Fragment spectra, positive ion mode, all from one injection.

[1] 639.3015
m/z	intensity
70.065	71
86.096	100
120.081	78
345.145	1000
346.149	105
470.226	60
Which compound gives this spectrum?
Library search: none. No confident formula. By mass alone: 120.081 C8H10N+, 86.096 C5H12N+, 70.065 C4H8N+. Elutes at 226 s.

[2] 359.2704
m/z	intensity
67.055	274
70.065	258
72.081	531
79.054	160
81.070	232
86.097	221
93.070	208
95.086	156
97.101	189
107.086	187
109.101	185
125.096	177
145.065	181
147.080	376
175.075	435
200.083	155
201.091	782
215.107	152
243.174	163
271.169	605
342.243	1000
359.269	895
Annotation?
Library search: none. No confident formula. By mass alone: 125.096 C8H13O+, 109.101 C8H13+, 107.086 C8H11+, 97.101 C7H13+, 95.086 C7H11+, 93.070 C7H9+, 86.097 C5H12N+, 81.070 C6H9+, 79.054 C6H7+, 72.081 C4H10N+, 70.065 C4H8N+, 67.055 C5H7+. Elutes at 227 s.

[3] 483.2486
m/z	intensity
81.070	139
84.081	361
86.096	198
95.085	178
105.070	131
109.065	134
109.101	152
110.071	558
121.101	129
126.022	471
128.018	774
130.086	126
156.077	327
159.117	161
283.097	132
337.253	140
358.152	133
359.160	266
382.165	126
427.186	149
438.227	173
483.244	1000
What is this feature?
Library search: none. No confident formula. Losses from the precursor: CH3NO to 438.227, C4H8 to 427.186. By mass alone: 159.117 C12H15+, 156.077 C6H10N3O2+, 130.086 C6H12NO2+, 121.101 C9H13+, 110.071 C5H8N3+, 109.101 C8H13+, 109.065 C7H9O+, 105.070 C8H9+, 95.085 C7H11+, 86.096 C5H12N+, 84.081 C5H10N+, 81.070 C6H9+. Elutes at 227 s.

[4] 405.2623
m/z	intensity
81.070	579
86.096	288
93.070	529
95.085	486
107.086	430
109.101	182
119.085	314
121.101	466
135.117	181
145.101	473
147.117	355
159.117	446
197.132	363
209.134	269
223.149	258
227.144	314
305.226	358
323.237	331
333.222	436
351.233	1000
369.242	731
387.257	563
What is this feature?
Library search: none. No confident formula. Losses from the precursor: 2 H2O to 369.242. By mass alone: 159.117 C12H15+, 147.117 C11H15+, 145.101 C11H13+, 135.117 C10H15+, 121.101 C9H13+, 119.085 C9H11+, 109.101 C8H13+, 107.086 C8H11+, 95.085 C7H11+, 93.070 C7H9+, 86.096 C5H12N+, 81.070 C6H9+. Elutes at 228 s.

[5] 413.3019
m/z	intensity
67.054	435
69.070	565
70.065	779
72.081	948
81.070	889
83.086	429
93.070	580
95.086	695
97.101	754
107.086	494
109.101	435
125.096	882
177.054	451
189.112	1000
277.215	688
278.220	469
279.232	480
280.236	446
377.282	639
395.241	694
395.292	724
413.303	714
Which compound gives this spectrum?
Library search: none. Formula candidates: C22H41N2O5+, score 0.12. Losses from the precursor: H2O to 395.292, 2 H2O to 377.282. By mass alone: 125.096 C8H13O+, 109.101 C8H13+, 107.086 C8H11+, 97.101 C7H13+, 95.086 C7H11+, 93.070 C7H9+, 83.086 C6H11+, 81.070 C6H9+, 72.081 C4H10N+, 70.065 C4H8N+, 69.070 C5H9+, 67.054 C5H7+. Elutes at 229 s.

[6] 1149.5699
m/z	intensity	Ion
69.034	125	C4H5O+
73.029	125	C3H5O2+
85.029	450	C4H5O2+
95.086	403	C7H11+
97.028	750	C5H5O2+
99.044	88	C5H7O2+
109.029	607	C6H5O2+
109.101	279	C8H13+
119.086	95	C9H11+
121.102	109	C9H13+
127.039	766	C6H7O3+
141.018	696	C6H5O4+
145.050	829	C6H9O4+
149.133	168	C11H17+
159.029	177	C6H7O5+
175.149	103
205.071	1000	C8H13O6+
205.158	86	C14H21O+
228.859	94
421.347	330	C30H45O+
439.357	161	C30H47O2+
682.449	91
What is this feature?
[M+H]+ of C55H88O25; a weak lead is CC(=O)OC1CC(C)(C)CC2C3=CCC4C5(C)CCC(OC6OC(C(=O)O)C(O)C(OC7OCC(O)C(O)C7OC7OC(CO)C(O)C(O)C7O)C6OC6OC(CO)C(O)C(O)C6O)C(C)(C)C5CCC4(C)C3(C)CC(O)C12CO or something close to it. Elutes at 229 s.

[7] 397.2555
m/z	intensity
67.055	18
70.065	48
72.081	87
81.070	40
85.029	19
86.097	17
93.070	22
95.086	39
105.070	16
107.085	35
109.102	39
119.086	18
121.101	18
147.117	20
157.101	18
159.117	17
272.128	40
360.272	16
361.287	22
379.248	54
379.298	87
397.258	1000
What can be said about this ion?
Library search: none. No confident formula. By mass alone: 159.117 C12H15+, 157.101 C12H13+, 147.117 C11H15+, 121.101 C9H13+, 119.086 C9H11+, 109.102 C8H13+, 107.085 C8H11+, 105.070 C8H9+, 95.086 C7H11+, 93.070 C7H9+, 86.097 C5H12N+, 85.029 C4H5O2+, 81.070 C6H9+, 72.081 C4H10N+, 70.065 C4H8N+, 67.055 C5H7+. Elutes at 230 s.

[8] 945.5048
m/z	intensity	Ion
73.029	172	C3H5O2+
85.028	332	C4H5O2+
91.039	239	C3H7O3+
95.086	344	C7H11+
97.028	316	C5H5O2+
107.086	202	C8H11+
109.101	256	C8H13+
121.101	187	C9H13+
127.039	171	C6H7O3+
133.101	179	C10H13+
135.117	175	C10H15+
141.018	1000	C6H5O4+
145.050	188	C6H9O4+
147.117	199	C11H15+
149.133	281	C11H17+
163.060	233	C6H11O5+
189.164	165	C14H21+
201.164	253	C15H21+
203.179	168	C15H23+
215.179	161	C16H23+
421.347	646	C30H45O+
439.357	452	C30H47O2+
Which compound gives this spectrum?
C47H77O19+; most likely C47H76O19 as [M+H]+. No structure assigned. Elutes at 230 s.
Chance of each structure for C47H76O19 [M+H]+: Kudzusaponin SA2, CC1(C)CC2C3=CCC4C5(C)CCC(OC6OC(C(=O)O)C(O)C(O)C6OC6OC(CO)C(O)C(O)C6O)C(C)(CO)C5CCC4(C)C3(C)CCC2(C)C(OC2OCC(O)C(O)C2O)C1O, p=0.15; something else, p=0.85

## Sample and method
Organism: Homo sapiens
Acquired on: Q Exactive
Preparation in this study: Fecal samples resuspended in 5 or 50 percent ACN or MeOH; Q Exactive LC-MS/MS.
Material: feces
Extract: 50% acetonitrile
Dataset: Fecal characterization test dataset
MassIVE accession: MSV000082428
